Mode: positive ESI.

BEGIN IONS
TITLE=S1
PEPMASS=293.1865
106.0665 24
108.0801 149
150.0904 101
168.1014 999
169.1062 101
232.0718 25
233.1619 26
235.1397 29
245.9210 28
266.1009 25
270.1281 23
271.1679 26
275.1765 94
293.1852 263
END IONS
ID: Ion C16H25N2O3+, likely [M+H]+ of C16H24N2O3; structure open. This scan alone may not settle the call. Observed at 216 s.
Fragment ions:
  108.0801 C7H10N+
  150.0904 C9H12NO+
  168.1014 C9H14NO2+
  275.1765 C16H23N2O2+ (H2O lost)
  293.1852 C16H25N2O3+ (precursor)

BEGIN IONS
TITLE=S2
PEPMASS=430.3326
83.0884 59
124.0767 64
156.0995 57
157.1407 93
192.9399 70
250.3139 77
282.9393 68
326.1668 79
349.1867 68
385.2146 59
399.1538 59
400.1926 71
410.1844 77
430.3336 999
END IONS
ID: Ion formula probably C27H44NO3+. This scan alone may not settle the call. Observed at 217 s.

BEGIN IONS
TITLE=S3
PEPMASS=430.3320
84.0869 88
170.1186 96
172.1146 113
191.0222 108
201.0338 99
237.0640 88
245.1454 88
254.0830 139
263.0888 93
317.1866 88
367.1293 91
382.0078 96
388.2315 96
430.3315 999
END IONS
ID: Ion formula probably C27H44NO3+. This scan alone may not settle the call. Observed at 218 s.

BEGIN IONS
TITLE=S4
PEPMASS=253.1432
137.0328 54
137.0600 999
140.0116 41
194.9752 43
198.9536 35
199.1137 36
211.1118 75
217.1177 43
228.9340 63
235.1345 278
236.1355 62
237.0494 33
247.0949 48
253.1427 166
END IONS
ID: Ion formula probably C14H21O4+. This scan alone may not settle the call. Observed at 221 s.
Fragment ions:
  137.0600 C8H9O2+
  235.1345 C14H19O3+ (H2O lost)
  253.1427 C14H21O4+ (precursor)

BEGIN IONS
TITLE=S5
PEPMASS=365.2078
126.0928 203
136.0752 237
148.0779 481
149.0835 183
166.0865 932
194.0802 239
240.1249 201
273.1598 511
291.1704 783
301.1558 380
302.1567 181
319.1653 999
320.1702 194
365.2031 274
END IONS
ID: Ion formula probably C19H29N2O5+. Observed at 222 s.
Fragment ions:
  136.0752 C8H10NO+
  166.0865 C9H12NO2+
  194.0802 C10H12NO3+
  240.1249 C12H18NO4+
  273.1598 C16H21N2O2+ (C3H8O3 lost)
  291.1704 C16H23N2O3+ (C3H6O2 lost)
  301.1558 C17H21N2O3+ (C2H8O2 lost)
  319.1653 C17H23N2O4+ (C2H6O lost)
  365.2031 C19H29N2O5+ (precursor)

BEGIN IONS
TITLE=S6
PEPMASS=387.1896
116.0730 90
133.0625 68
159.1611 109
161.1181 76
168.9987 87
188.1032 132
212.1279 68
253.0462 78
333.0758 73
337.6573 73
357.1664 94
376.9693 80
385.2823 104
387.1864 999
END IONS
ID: Ion formula probably C19H28N2NaO5+. This ion alone may not settle the call. Observed at 222 s.

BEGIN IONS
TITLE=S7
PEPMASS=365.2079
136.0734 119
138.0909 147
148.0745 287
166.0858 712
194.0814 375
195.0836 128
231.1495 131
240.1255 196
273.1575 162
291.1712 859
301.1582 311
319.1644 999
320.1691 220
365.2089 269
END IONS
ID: Ion formula probably C19H29N2O5+. Observed at 222 s.
Fragment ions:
  138.0909 C8H12NO+
  148.0745 C9H10NO+
  166.0858 C9H12NO2+
  194.0814 C10H12NO3+
  231.1495 C14H19N2O+
  291.1712 C16H23N2O3+ (C3H6O2 lost)
  319.1644 C17H23N2O4+ (C2H6O lost)
  365.2089 C19H29N2O5+ (precursor)

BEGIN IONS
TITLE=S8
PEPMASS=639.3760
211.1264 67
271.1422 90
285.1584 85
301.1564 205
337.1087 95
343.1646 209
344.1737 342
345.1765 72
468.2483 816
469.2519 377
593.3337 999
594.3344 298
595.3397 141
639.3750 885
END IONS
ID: Ion C35H51N4O7+, likely [M+H]+ of C35H50N4O7; structure open. Observed at 223 s.
Fragment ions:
  285.1584 C17H21N2O2+
  343.1646 C19H23N2O4+
  468.2483 C26H34N3O5+
  593.3337 C33H45N4O6+ (C2H6O lost)
  639.3750 C35H51N4O7+ (precursor)

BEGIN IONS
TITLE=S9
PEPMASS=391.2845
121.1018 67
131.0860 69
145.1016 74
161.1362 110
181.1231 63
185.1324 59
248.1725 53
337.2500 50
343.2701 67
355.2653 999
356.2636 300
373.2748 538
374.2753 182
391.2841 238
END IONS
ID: [M+H-H2O]+ of C24H40O5; probably cholic acid, CC(CCC(=O)O)C1CCC2C3C(O)CC4CC(O)CCC4(C)C3CC(O)C12C or a near isomer. Class: Steroids and steroid derivatives. Observed at 227 s.
Fragment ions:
  121.1018 C9H13+
  131.0860 C10H11+
  145.1016 C11H13+
  181.1231 C11H17O2+
  185.1324 C14H17+
  337.2500 C24H33O+ (3 H2O lost)
  355.2653 C24H35O2+ (2 H2O lost)
  373.2748 C24H37O3+ (H2O lost)
  391.2841 C24H39O4+ (precursor)
Candidates, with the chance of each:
  34% cholic acid, CC(CCC(=O)O)C1CCC2C3C(O)CC4CC(O)CCC4(C)C3CC(O)C12C as [M+H-H2O]+
  4% CC(CCC(=O)O)C1CCC2C3CCC4CC(O)CCC4(C)C34OC4CC12C as [M+H]+
  4% 3beta-Hydroxy-11-oxo-5beta-cholan-24-oic Acid, CC(CCC(=O)O)C1CCC2C3CCC4CC(O)CCC4(C)C3C(=O)CC12C as [M+H]+
  4% CC(CCC(=O)O)C1CCC2C3C(O)CC4CC(O)CCC4(C)C3C(O)CC12C as [M+H-H2O]+
  4% 3alpha,12alpha,15alpha-Trihydroxy-5beta-cholan-24-oic Acid, CC(CCC(=O)O)C1CC(O)C2C3CCC4CC(O)CCC4(C)C3CC(O)C12C as [M+H-H2O]+
  50% other

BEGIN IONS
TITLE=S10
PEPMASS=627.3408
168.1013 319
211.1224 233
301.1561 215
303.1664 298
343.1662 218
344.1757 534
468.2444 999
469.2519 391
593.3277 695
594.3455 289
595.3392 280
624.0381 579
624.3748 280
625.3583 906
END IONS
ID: Ion formula probably C33H47N4O8+. This spectrum alone may not be enough to confirm it. Observed at 228 s.
Fragment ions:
  168.1013 C9H14NO2+
  211.1224 C14H15N2+
  301.1561 C17H21N2O3+
  303.1664 C12H23N4O5+
  343.1662 C19H23N2O4+
  344.1757 C22H22N3O+

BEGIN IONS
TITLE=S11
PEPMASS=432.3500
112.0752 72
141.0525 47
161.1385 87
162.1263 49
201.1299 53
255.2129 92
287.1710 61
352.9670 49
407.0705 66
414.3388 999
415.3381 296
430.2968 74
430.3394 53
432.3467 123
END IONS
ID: Composition C27H46NO3+; not identified further. This scan alone may not settle the call. Observed at 235 s.
Fragment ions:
  112.0752 C6H10NO+
  255.2129 C19H27+
  414.3388 C27H44NO2+ (H2O lost)
  432.3467 C27H46NO3+ (precursor)

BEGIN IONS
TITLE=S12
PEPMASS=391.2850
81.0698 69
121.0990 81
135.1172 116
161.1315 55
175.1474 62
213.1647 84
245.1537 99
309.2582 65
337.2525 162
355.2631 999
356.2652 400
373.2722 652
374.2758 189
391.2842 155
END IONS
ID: Tentatively cholic acid, CC(CCC(=O)O)C1CCC2C3C(O)CC4CC(O)CCC4(C)C3CC(O)C12C or a related isomer (C24H40O5, [M+H-H2O]+). Observed at 240 s.
Fragment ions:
  81.0698 C6H9+
  135.1172 C10H15+
  161.1315 C12H17+
  175.1474 C13H19+
  213.1647 C16H21+
  245.1537 C16H21O2+
  309.2582 C23H33+ (CH6O4 lost)
  337.2525 C24H33O+ (3 H2O lost)
  355.2631 C24H35O2+ (2 H2O lost)
  373.2722 C24H37O3+ (H2O lost)
  391.2842 C24H39O4+ (precursor)
Candidates, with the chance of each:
  6% 3beta-Hydroxy-11-oxo-5beta-cholan-24-oic Acid, CC(CCC(=O)O)C1CCC2C3CCC4CC(O)CCC4(C)C3C(=O)CC12C as [M+H]+
  4% cholic acid, CC(CCC(=O)O)C1CCC2C3C(O)CC4CC(O)CCC4(C)C3CC(O)C12C as [M+H-H2O]+
  4% 3a,7k-chenodeoxy-cholic-acid, CC(CCC(=O)O)C1CCC2C3C(=O)CC4CC(O)CCC4(C)C3CCC12C as [M+H]+
  86% other

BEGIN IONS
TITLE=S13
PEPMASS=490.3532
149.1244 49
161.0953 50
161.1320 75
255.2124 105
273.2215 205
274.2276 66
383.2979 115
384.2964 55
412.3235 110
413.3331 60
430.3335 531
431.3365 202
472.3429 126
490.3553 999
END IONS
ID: Ion C29H48NO5+, likely [M+H]+ of C29H47NO5; structure open. Class: Steroids and steroid derivatives. Observed at 241 s.
Fragment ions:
  161.0953 C11H13O+
  161.1320 C12H17+
  255.2124 C19H27+
  273.2215 C19H29O+
  412.3235 C27H42NO2+ (C2H6O3 lost)
  430.3335 C27H44NO3+ (C2H4O2 lost)
  472.3429 C29H46NO4+ (H2O lost)
  490.3553 C29H48NO5+ (precursor)
Candidates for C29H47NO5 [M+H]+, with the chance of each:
  15% CC(=O)OC1CC(CO)CNC12OC1CC3C4CCC5CC(O)CCC5(C)C4CCC3(C)C1C2C (in silico)
  3% CC(=O)OC1CCC2(C)C(CCC3C2CCC2(C)C3CC3OC4(NCC(CO)CC4O)C(C)C32)C1 (in silico)
  82% other

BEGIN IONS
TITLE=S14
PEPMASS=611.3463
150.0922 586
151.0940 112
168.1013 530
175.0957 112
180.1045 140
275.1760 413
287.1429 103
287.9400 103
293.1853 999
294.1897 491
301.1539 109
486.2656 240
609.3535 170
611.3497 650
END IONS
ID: Ion C33H47N4O7+, likely [M+H]+ of C33H46N4O7; structure open. This scan alone may not settle the call. Observed at 246 s.
Fragment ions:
  150.0922 C9H12NO+
  168.1013 C9H14NO2+
  175.0957 C8H15O4+
  275.1760 C16H23N2O2+
  287.1429 C21H19O+
  293.1853 C16H25N2O3+
  301.1539 C17H21N2O3+
  486.2656 C31H36NO4+
  611.3497 C33H47N4O7+ (precursor)

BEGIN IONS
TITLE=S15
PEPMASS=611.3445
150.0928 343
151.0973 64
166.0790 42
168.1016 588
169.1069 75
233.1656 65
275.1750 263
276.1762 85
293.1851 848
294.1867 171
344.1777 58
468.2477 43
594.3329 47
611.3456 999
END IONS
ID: Ion C33H47N4O7+, likely [M+H]+ of C33H46N4O7; structure open. Observed at 247 s.
Fragment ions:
  168.1016 C9H14NO2+
  233.1656 C14H21N2O+
  275.1750 C16H23N2O2+
  293.1851 C16H25N2O3+
  344.1777 C22H22N3O+
  468.2477 C26H34N3O5+
  611.3456 C33H47N4O7+ (precursor)

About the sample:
Source: Homo sapiens
MS platform: impact
Method: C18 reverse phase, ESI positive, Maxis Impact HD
Extract: ethanol-water (9:1)
Clinical group: healthy
Material: feces
Time: day 12
Study: Malawi Legume Study
Keywords: Stool, metabolomics
